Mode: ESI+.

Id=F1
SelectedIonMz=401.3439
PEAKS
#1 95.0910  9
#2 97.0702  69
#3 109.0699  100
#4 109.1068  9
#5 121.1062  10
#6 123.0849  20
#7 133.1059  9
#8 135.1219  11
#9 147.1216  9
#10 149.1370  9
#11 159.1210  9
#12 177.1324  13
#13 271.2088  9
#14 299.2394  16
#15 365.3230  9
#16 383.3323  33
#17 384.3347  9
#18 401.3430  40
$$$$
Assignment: C27H45O2+; most likely C27H44O2 as [M+H]+. No structure assigned. Some main peaks are unassigned, so the spectrum may be mixed. tR 490 s.

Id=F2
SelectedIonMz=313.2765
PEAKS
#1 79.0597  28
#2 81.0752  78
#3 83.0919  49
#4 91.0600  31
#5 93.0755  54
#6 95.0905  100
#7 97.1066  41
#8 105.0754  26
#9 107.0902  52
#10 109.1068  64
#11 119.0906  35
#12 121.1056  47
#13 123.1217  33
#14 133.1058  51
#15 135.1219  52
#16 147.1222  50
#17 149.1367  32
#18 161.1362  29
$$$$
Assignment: Tentative composition C19H37O3+. Some main peaks are unassigned, so the spectrum may be mixed. tR 465 s.

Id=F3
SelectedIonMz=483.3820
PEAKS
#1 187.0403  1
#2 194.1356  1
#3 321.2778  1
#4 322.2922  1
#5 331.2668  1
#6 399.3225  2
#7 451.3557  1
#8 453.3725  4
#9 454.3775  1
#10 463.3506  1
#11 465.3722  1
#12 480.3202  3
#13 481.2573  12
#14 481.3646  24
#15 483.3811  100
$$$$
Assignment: Tentative composition C30H52NaO3+. A better scan would help confirm this. tR 488 s.

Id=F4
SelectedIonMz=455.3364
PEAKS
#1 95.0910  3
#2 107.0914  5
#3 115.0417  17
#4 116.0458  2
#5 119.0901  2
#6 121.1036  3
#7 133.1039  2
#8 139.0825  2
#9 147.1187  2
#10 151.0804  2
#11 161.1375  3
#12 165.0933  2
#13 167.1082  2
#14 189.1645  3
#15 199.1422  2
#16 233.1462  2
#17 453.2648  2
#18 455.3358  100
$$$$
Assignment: Tentative composition C24H48NaO6+. A better scan would help confirm this. tR 442 s.

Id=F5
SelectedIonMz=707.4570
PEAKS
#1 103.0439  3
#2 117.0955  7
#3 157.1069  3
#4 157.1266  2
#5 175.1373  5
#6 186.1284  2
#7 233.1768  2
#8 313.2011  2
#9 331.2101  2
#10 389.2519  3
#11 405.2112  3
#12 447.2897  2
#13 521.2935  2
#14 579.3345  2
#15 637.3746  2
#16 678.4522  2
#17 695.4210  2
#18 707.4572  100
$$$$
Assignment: Tentative composition C34H68NaO13+. A better scan would help confirm this. tR 488 s.

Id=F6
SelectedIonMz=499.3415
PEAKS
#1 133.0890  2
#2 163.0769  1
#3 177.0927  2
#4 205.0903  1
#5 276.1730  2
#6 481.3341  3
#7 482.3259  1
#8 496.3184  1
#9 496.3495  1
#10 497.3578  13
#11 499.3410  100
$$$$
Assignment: Tentative composition C29H48NaO5+. A better scan would help confirm this. tR 486 s.

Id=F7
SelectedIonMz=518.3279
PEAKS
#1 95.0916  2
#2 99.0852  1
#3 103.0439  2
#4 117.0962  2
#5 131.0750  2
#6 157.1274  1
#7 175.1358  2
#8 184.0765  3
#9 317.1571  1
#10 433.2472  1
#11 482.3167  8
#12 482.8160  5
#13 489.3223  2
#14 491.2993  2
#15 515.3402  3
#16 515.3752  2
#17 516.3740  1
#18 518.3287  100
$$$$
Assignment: Tentative composition C26H49NO7P+. A better scan would help confirm this. tR 426 s.

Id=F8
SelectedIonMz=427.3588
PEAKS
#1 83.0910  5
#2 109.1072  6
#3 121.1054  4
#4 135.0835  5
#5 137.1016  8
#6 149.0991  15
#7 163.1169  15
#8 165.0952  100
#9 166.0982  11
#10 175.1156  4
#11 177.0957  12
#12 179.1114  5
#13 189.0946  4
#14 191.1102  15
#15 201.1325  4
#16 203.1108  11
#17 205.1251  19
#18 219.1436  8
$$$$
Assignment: Tentative composition C29H47O2+. A better scan would help confirm this. Some main peaks are unassigned, so the spectrum may be mixed. tR 494 s.

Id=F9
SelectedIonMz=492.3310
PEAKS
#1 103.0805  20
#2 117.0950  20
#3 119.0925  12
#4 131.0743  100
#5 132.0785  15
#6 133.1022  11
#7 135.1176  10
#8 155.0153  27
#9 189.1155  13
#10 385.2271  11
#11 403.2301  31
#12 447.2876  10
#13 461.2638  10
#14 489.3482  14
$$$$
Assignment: Fragments with one fitting formula: 135.1176 C10H15+, 133.1022 C10H13+. tR 443 s.

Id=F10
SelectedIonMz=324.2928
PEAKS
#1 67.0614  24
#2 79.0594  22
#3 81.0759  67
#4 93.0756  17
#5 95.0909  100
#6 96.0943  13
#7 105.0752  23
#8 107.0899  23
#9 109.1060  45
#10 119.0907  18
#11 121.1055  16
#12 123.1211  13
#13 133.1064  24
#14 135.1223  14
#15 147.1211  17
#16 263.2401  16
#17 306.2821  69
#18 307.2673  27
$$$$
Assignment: Tentative composition C20H38NO2+. A better scan would help confirm this. Some main peaks are unassigned, so the spectrum may be mixed. tR 437 s.

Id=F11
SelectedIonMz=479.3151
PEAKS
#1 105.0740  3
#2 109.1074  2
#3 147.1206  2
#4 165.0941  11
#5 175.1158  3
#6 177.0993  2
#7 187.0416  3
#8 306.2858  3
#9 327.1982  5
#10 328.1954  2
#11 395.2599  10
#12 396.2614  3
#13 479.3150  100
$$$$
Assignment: Tentative composition C29H44NaO4+. A better scan would help confirm this. tR 460 s.

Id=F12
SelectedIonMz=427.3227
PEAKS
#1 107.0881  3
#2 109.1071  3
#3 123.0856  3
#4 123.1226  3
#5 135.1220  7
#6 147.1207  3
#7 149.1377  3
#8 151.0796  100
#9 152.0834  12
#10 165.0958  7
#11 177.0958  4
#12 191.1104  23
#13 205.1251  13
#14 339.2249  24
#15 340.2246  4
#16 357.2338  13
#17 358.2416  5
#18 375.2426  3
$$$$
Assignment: C28H43O3+; most likely C28H42O3 as [M+H]+. No structure assigned. Some main peaks are unassigned, so the spectrum may be mixed. tR 436 s.

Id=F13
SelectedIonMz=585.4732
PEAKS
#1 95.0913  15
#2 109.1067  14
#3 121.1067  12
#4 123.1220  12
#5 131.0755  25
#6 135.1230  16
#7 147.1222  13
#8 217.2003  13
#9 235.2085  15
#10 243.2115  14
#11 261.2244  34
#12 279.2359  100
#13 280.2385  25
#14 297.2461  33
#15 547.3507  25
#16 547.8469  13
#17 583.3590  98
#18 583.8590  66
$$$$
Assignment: Tentative composition C34H65O7+. A better scan would help confirm this. Some main peaks are unassigned, so the spectrum may be mixed. tR 451 s.

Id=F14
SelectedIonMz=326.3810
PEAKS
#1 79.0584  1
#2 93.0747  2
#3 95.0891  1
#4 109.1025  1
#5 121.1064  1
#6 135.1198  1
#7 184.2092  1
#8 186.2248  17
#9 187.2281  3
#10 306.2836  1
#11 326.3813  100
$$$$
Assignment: The ion is C22H48N+. A better scan would help confirm this. tR 450 s.

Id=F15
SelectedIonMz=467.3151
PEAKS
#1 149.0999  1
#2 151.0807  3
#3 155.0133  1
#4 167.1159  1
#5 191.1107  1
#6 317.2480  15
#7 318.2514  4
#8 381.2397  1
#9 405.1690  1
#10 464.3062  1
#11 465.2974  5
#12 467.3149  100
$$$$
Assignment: Tentative composition C28H44NaO4+. A better scan would help confirm this. tR 435 s.
Peaks:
- 467.3149 = C28H44NaO4+ precursor
- 381.2397 = C23H34NaO3+

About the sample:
Organism or sample type: Mus musculus
Mass spectrometer: impact
Sample: material: feces; health: healthy; latitude and longitude as deposited: 32.84 N, 117.26 W; infection phase: post; time: day 21 post-infection; extract: 50% methanol; treatment: uninfected control; method: LC-MS C18 positive ESI, maXis Impact
Keywords: Chagas, fecal, Trypanosoma cruzi
